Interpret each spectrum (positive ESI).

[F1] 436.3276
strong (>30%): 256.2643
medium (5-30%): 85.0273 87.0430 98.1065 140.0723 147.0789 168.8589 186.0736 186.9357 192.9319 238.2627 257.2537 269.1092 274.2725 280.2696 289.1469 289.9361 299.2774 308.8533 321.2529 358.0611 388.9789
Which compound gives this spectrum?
Precursor loses C6H10O5 to 274.2725, C6H12O6 to 256.2643. It comes off at 265 s.

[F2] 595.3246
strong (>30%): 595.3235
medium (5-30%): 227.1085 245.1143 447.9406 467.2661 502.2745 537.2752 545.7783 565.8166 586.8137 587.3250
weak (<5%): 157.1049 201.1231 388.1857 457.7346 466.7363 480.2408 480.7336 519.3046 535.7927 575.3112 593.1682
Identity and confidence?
No annotation. It comes off at 181 s.

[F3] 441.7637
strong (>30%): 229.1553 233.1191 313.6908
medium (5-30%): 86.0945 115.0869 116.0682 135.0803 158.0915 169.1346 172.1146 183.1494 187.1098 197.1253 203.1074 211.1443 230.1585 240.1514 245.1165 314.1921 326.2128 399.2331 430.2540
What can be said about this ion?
Small ions: 158.0915 C6H12N3O2+, 135.0803 C9H11O+, 115.0869 C5H11N2O+. It comes off at 159 s.

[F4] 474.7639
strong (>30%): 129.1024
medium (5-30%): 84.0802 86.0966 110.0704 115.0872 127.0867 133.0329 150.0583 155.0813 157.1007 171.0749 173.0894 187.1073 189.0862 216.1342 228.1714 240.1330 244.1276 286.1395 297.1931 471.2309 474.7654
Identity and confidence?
Small ions: 157.1007 C12H13+, 155.0813 C7H11N2O2+, 129.1024 C6H13N2O+, 110.0704 C5H8N3+, 84.0802 C5H10N+. It comes off at 135 s.

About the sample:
Source: Clostridiales bacterium oral taxon 876
Acquired on: maXis
Extract: methanol
Time: 72 h anaerobic incubation
Strain: Clostridiales sp. F0540
Material: bacterial culture
Medium: fecal culture medium with bile salts
Method: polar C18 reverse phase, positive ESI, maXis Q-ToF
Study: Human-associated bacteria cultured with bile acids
